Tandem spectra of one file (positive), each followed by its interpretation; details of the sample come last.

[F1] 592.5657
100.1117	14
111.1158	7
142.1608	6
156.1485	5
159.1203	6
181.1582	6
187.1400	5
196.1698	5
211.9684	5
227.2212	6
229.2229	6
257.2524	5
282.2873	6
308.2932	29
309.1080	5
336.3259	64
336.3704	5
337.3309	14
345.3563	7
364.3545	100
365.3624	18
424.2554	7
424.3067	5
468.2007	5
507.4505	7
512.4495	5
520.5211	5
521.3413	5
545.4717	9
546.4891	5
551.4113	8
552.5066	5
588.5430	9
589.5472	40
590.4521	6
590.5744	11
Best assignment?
Best ion formula, uncertain: C38H74NO3+. A better scan would help confirm this. Retention 11.5 min.
Peak formulas, by exact mass: 100.1117 C6H14N+; 111.1158 C8H15+; 181.1582 C12H21O+; 196.1698 C12H22NO+; 308.2932 C20H38NO+; 336.3259 C22H42NO+; 364.3545 C24H46NO+

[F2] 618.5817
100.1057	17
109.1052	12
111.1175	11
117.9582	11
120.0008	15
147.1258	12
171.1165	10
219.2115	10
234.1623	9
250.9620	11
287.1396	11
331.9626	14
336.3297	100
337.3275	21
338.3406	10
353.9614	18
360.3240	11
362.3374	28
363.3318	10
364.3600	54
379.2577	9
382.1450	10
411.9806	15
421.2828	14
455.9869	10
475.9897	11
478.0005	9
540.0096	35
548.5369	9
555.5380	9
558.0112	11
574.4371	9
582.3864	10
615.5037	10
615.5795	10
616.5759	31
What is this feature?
Low-mass fragments fit 171.1165 C13H15+, 111.1175 C8H15+. No formula scored well. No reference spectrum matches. Retention 11.6 min.

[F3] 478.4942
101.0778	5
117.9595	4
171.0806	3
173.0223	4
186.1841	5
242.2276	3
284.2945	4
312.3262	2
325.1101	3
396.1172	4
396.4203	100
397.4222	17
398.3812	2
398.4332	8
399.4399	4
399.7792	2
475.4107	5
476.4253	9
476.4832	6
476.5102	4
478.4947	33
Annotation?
Best ion formula, uncertain: C32H64NO+. Retention 11.5 min.
Peak formulas, by exact mass: 186.1841 C11H24NO+; 396.4203 C26H54NO+ loss of C6H10; 398.4332 C26H56NO+ loss of C6H8; 478.4947 C32H64NO+ (precursor)

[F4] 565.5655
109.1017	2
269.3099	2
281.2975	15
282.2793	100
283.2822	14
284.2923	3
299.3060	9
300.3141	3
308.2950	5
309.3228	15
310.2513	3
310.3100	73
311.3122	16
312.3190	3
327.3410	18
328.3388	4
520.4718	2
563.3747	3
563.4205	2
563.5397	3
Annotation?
Likely N-[2-(hexadecanoylamino)ethyl]octadecanamide, CCCCCCCCCCCCCCCCCC(=O)NCCNC(=O)CCCCCCCCCCCCCCC or a close isomer (C36H72N2O2, [M+H]+). Class: Fatty Acyls. A better scan would help confirm this. Retention 11.5 min.
Peak formulas, by exact mass: 282.2793 C18H36NO+; 299.3060 C18H39N2O+; 308.2950 C20H38NO+; 310.3100 C20H40NO+
Candidates for C36H72N2O2 [M+H]+, with the chance of each: 0.74 N-[2-(hexadecanoylamino)ethyl]octadecanamide, CCCCCCCCCCCCCCCCCC(=O)NCCNC(=O)CCCCCCCCCCCCCCC; 0.26 other

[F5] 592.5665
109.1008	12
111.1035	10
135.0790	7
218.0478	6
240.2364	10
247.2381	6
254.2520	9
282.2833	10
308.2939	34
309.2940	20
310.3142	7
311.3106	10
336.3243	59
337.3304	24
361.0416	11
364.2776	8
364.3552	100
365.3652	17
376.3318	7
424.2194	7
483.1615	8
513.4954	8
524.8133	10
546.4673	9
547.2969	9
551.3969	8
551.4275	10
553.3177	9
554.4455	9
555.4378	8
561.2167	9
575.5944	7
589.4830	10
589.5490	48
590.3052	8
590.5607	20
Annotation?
Best ion formula, uncertain: C38H74NO3+. Retention 11.5 min.
Peak formulas, by exact mass: 109.1008 C8H13+; 135.0790 C9H11O+; 308.2939 C20H38NO+; 336.3243 C22H42NO+; 364.3552 C24H46NO+

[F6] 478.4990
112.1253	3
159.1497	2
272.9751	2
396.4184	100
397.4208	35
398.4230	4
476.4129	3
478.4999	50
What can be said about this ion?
Best ion formula, uncertain: C32H64NO+. Retention 11.5 min.
Peak formulas, by exact mass: 396.4184 C26H54NO+ loss of C6H10; 478.4999 C32H64NO+ (precursor)
Candidates for C32H63NO [M+H]+, with the chance of each: 0.10 CCCCCCCCCCCCCCCCCCCCCCCCCC(=O)NC1CCCCC1 (in silico); 0.90 other

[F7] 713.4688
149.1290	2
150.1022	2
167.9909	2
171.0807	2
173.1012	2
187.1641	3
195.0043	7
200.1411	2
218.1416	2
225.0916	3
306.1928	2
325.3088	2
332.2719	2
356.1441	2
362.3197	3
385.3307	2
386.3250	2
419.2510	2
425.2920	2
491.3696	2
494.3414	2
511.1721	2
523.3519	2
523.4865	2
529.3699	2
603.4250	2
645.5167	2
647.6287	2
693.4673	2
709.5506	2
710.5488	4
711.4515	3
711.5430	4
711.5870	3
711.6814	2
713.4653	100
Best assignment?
Best ion formula, uncertain: C37H71NaO9P+. This ion alone may not settle the call. Retention 11.6 min.

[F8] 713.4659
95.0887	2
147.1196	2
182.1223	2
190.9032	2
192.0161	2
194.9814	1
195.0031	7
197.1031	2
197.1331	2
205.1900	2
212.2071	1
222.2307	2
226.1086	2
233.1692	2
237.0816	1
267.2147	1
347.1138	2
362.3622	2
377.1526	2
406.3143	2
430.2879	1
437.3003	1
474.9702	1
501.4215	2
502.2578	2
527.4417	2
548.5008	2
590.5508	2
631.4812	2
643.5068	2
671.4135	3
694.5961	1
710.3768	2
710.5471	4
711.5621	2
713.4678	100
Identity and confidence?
Best ion formula, uncertain: C37H71NaO9P+. This ion alone may not settle the call. Retention 11.6 min.

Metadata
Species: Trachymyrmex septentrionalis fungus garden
Instrument: maXis
Sample: extract: DCM:MeOH 2:1; material: fungus garden; method: C18 UHPLC, maXis Q-TOF ESI
Study: 20180213 NSF FGA metadata MassIVE
Accession: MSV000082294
